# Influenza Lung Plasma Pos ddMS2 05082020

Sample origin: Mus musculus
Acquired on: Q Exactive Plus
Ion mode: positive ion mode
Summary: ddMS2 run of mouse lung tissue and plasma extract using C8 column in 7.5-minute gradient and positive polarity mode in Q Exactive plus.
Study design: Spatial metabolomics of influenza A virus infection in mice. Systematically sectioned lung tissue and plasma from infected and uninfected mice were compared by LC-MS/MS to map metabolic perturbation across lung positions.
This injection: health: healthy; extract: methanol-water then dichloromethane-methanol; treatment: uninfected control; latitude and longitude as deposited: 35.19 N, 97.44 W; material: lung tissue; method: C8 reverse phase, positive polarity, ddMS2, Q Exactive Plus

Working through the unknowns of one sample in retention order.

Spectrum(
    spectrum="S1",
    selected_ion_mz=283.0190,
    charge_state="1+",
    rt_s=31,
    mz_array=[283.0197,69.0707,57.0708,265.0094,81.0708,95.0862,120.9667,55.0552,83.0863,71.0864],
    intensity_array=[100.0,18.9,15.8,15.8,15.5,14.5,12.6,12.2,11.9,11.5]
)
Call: Losses from the precursor: H2O to 265.0094, C6H10O5 to 120.9667. Fragments with one fitting formula: 81.0708 C6H9+, 71.0864 C5H11+, 69.0707 C5H9+, 57.0708 C4H9+, 55.0552 C4H7+. Formula candidates: C10H12BrN4O+, score 0.41.

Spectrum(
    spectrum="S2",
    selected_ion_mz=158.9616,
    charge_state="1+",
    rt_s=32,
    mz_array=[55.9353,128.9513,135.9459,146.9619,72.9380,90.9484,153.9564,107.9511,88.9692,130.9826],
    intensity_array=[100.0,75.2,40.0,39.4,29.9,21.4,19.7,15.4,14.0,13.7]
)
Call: Reads as inorganic or metal-containing ion. Estimated probability 0.80.

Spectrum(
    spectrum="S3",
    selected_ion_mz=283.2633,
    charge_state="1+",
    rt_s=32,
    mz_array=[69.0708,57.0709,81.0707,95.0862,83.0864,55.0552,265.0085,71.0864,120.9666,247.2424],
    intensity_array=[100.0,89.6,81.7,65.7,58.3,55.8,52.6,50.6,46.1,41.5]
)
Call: Ion C18H35O2+, likely [M+H]+ of C18H34O2; structure open. Class: Fatty Acyls. Estimated probability 0.81.
Assigned peaks: 55.0552 = C4H7+; 57.0709 = C4H9+; 69.0708 = C5H9+; 71.0864 = C5H11+; 81.0707 = C6H9+; 83.0864 = C6H11+; 95.0862 = C7H11+

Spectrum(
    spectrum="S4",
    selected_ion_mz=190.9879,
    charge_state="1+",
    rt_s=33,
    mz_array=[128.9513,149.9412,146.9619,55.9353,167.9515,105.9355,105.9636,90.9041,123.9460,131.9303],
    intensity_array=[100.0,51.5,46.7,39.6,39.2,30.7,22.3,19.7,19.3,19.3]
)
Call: Reads as inorganic or metal-containing ion. Estimated probability 0.80.

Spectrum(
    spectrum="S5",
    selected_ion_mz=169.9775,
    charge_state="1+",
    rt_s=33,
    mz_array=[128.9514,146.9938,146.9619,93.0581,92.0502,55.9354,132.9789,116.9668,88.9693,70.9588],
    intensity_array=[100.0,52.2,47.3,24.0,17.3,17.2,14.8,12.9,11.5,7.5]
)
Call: Reads as inorganic or metal-containing ion. Estimated probability 0.80.

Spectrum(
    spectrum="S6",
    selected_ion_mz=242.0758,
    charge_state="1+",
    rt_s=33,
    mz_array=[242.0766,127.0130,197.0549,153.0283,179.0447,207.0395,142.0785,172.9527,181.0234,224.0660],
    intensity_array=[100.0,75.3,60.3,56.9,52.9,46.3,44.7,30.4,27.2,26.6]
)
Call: Losses from the precursor: H2O to 224.0660, H2O + NH3 to 207.0395, CH3NO to 197.0549.

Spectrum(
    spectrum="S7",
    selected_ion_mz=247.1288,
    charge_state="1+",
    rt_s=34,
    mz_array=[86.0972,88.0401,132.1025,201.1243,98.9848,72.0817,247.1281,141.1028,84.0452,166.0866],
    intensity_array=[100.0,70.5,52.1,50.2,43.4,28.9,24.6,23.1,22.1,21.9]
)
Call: Tentatively aspartylleucine, CC(C)CC(NC(=O)C(N)CC(=O)O)C(=O)O or a related isomer (C10H18N2O5, [M+H]+). Class: Carboxylic acids and derivatives. Estimated probability 0.62.
Assigned peaks: 72.0817 = C4H10N+; 84.0452 = C4H6NO+; 86.0972 = C5H12N+; 88.0401 = C3H6NO2+; 132.1025 = C6H14NO2+; 141.1028 = C7H13N2O+; 166.0866 = C9H12NO2+ (CH7NO3 lost); 201.1243 = C9H17N2O3+ (CH2O2 lost); 247.1281 = C10H19N2O5+ precursor
Ranked candidates for C10H18N2O5 [M+H]+: 62% aspartylleucine, CC(C)CC(NC(=O)C(N)CC(=O)O)C(=O)O; 8% Asp-Ile, CCC(C)C(NC(=O)C(N)CC(=O)O)C(=O)O; 30% something else

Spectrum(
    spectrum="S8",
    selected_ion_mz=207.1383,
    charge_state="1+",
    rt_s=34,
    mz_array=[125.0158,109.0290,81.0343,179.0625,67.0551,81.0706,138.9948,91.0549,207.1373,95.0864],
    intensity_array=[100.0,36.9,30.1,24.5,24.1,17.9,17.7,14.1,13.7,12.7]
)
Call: Best ion formula, uncertain: C13H19O2+. This spectrum alone may not be enough to confirm it. Estimated probability 0.82.
Assigned peaks: 67.0551 = C5H7+; 81.0343 = C5H5O+; 81.0706 = C6H9+; 91.0549 = C7H7+; 95.0864 = C7H11+; 109.0290 = C6H5O2+ (C7H14 lost); 207.1373 = C13H19O2+ precursor

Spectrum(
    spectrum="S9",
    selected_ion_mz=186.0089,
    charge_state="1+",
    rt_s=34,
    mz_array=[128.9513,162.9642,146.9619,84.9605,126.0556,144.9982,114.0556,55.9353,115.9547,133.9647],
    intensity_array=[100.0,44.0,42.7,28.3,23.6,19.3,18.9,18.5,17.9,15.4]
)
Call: Reads as inorganic or metal-containing ion. Estimated probability 0.80.

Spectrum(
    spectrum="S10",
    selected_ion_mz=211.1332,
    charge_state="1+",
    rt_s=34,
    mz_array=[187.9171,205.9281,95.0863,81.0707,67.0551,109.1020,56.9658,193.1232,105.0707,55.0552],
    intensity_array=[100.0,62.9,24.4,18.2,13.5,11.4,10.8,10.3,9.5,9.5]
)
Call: Ion C12H19O3+, likely [M+H]+ of C12H18O3; structure open. Some main peaks are unassigned, so the spectrum may be mixed.

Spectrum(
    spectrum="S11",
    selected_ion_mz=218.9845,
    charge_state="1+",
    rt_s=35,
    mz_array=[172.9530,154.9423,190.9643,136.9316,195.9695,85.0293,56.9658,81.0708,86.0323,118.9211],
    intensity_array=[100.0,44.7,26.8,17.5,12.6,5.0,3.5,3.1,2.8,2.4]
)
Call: Reads as inorganic or metal-containing ion. Estimated probability 0.80.

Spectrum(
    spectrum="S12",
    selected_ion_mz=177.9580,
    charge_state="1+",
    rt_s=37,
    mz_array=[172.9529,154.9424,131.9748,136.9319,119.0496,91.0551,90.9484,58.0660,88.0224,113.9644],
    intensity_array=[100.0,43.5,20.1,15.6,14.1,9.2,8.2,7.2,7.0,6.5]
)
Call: Reads as inorganic or metal-containing ion. Estimated probability 0.80.

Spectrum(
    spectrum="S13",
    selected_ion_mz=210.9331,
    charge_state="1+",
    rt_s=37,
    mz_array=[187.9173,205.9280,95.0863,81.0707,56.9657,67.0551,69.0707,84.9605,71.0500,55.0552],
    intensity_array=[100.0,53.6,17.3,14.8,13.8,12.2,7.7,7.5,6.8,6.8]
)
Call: Probably not a sample metabolite as such: iron adduct ion, FeC7H2NO2Na+. A better scan would help confirm this. Estimated probability 0.87.

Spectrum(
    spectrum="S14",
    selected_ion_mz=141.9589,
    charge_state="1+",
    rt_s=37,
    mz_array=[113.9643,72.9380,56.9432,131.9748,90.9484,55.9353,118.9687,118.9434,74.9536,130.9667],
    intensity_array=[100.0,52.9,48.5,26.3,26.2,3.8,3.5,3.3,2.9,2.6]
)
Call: Reads as inorganic or metal-containing ion. Estimated probability 0.80.

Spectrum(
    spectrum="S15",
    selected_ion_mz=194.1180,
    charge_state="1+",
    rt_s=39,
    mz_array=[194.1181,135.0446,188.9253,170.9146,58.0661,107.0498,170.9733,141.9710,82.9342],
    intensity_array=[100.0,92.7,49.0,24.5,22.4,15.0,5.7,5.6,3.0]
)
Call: Tentatively (4-carboxyphenyl)methyl-trimethylazanium, C[N+](C)(C)Cc1ccc(C(=O)O)cc1 or a related isomer (C11H16NO2, [M]+). Estimated probability 0.51.
Assigned peaks: 58.0661 = C3H8N+; 107.0498 = C7H7O+ (C4H9NO lost); 135.0446 = C8H7O2+ (C3H9N lost); 194.1181 = C11H16NO2+ precursor
Ranked candidates for C11H16NO2 [M]+: 46% (4-carboxyphenyl)methyl-trimethylazanium, C[N+](C)(C)Cc1ccc(C(=O)O)cc1; 3% (3-carboxyphenyl)methyl-trimethylazanium, C[N+](C)(C)Cc1cccc(C(=O)O)c1; 51% something else
